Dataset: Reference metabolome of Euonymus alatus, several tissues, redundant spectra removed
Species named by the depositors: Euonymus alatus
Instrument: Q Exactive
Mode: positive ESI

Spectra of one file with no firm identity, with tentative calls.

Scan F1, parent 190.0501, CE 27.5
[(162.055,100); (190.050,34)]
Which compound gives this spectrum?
[M+H]+ of C10H7NO3, probably Kynurenic acid, O=C(O)c1cc(=O)c2ccccc2[nH]1. Likely class: Quinolines and derivatives. (p = 0.79).
Assigned peaks: m/z 162.055 C9H8NO2+ loss of CO | m/z 190.050 C10H8NO3+ precursor
Chance of each structure for C10H7NO3 [M+H]+: 79% Kynurenic acid, O=C(O)c1cc(=O)c2ccccc2[nH]1 | 5% 8-hydroxy-2-quinolinecarboxylic acid, O=C(O)c1ccc2cccc(O)c2n1 | 16% something else

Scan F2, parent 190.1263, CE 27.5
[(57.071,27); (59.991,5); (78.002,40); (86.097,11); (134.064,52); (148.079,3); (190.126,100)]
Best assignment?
C9H20NOS+; most likely C9H19NOS as [M+H]+. No structure assigned. (p = 0.85).
Assigned peaks: m/z 57.071 C4H9+ | m/z 59.991 CH2NS+ | m/z 78.002 CH4NOS+ | m/z 86.097 C5H12N+ | m/z 134.064 C5H12NOS+ loss of C4H8 | m/z 148.079 C6H14NOS+ loss of C3H6 | m/z 190.126 C9H20NOS+ precursor

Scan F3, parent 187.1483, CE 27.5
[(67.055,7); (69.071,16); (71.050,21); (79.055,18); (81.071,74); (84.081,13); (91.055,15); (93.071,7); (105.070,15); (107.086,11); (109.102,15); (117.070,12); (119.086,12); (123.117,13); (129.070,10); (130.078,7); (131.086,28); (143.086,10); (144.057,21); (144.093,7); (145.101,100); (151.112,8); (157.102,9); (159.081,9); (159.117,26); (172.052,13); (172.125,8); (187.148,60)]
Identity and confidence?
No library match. No formula scored well. Losses from the precursor: C2H4 to 159.117, C3H6 to 145.101, C4H8 to 131.086, C6H6 to 109.102. Fragments with one fitting formula: 159.117 C12H15+, 157.102 C12H13+, 145.101 C11H13+, 143.086 C11H11+, 131.086 C10H11+, 129.070 C10H9+, 119.086 C9H11+, 117.070 C9H9+, 109.102 C8H13+, 107.086 C8H11+, 105.070 C8H9+, 93.071 C7H9+, 91.055 C7H7+, 81.071 C6H9+, 79.055 C6H7+. Often a marker: 91.055 (benzyl or tropylium); isomers are possible.

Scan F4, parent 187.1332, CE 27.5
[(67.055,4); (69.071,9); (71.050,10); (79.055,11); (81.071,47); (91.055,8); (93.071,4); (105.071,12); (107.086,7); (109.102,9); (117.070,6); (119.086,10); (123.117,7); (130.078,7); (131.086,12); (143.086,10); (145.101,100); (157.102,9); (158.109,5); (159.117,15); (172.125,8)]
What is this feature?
C10H19O3+; most likely C10H18O3 as [M+H]+. No structure assigned.

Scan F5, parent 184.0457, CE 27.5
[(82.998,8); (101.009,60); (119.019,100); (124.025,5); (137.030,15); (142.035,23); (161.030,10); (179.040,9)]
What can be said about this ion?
Probably not a sample metabolite as such: magnesium adduct ion, MgC6H10NO4+. (p = 0.63)

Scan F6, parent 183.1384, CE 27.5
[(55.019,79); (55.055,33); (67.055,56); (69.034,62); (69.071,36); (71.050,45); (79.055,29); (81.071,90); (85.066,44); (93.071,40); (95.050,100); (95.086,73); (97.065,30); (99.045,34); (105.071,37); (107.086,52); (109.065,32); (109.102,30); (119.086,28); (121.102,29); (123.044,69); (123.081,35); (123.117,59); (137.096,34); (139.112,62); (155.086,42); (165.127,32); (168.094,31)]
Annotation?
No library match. No formula scored well. Losses from the precursor: H2O to 165.127, C2H6O to 137.096, C2H4O2 to 123.117. Fragments with one fitting formula: 139.112 C9H15O+, 137.096 C9H13O+, 123.117 C9H15+, 123.081 C8H11O+, 121.102 C9H13+, 109.102 C8H13+, 109.065 C7H9O+, 107.086 C8H11+, 99.045 C5H7O2+, 97.065 C6H9O+, 95.086 C7H11+, 95.050 C6H7O+, 93.071 C7H9+, 85.066 C5H9O+, 81.071 C6H9+, 79.055 C6H7+.

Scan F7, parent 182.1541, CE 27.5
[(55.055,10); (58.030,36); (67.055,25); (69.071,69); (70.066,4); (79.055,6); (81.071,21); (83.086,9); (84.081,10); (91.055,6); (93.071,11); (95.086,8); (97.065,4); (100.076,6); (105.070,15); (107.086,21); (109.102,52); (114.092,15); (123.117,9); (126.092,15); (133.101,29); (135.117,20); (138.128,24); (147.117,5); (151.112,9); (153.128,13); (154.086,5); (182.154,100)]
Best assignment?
C11H20NO+; most likely C11H19NO as [M+H]+. No structure assigned. (p = 0.84).
Assigned peaks: m/z 55.055 C4H7+ | m/z 58.030 C2H4NO+ | m/z 67.055 C5H7+ | m/z 69.071 C5H9+ | m/z 70.066 C4H8N+ | m/z 79.055 C6H7+ | m/z 81.071 C6H9+ | m/z 83.086 C6H11+ loss of C5H9NO | m/z 84.081 C5H10N+ loss of C6H10O | m/z 91.055 C7H7+ loss of C4H13NO | m/z 93.071 C7H9+ loss of C4H11NO | m/z 95.086 C7H11+ loss of C4H9NO | m/z 97.065 C6H9O+ loss of C5H11N | m/z 100.076 C5H10NO+ loss of C6H10 | m/z 105.070 C8H9+ loss of C3H11NO | m/z 107.086 C8H11+ loss of C3H9NO | m/z 109.102 C8H13+ loss of C3H7NO | m/z 114.092 C6H12NO+ loss of C5H8 | m/z 123.117 C9H15+ loss of C2H5NO | m/z 126.092 C7H12NO+ loss of C4H8 | m/z 133.101 C10H13+ loss of CH7NO | m/z 135.117 C10H15+ loss of CH5NO | m/z 138.128 C9H16N+ loss of C2H4O | m/z 147.117 C11H15+ loss of H2O + NH3 | m/z 151.112 C10H15O+ loss of CH5N | m/z 153.128 C10H17O+ loss of CH3N | m/z 182.154 C11H20NO+ precursor

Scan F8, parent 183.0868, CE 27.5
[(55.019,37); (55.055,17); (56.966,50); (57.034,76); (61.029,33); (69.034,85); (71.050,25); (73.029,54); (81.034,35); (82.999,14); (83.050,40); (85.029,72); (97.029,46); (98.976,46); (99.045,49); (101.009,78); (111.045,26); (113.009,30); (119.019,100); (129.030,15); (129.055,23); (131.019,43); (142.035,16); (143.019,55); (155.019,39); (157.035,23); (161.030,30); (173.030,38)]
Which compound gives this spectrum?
The ion is C6H15O6+. Likely class: Organooxygen compounds. (p = 0.99).
Assigned peaks: m/z 55.019 C3H3O+ | m/z 55.055 C4H7+ | m/z 57.034 C3H5O+ | m/z 61.029 C2H5O2+ | m/z 69.034 C4H5O+ | m/z 71.050 C4H7O+ | m/z 73.029 C3H5O2+ | m/z 81.034 C5H5O+ | m/z 82.999 H3O5+ | m/z 83.050 C5H7O+ | m/z 85.029 C4H5O2+ loss of C2H10O4 | m/z 97.029 C5H5O2+ loss of CH10O4 | m/z 99.045 C5H7O2+ loss of CH8O4 | m/z 111.045 C6H7O2+ loss of H8O4 | m/z 113.009 CH5O6+ loss of C5H10 | m/z 129.055 C6H9O3+ loss of 3 H2O
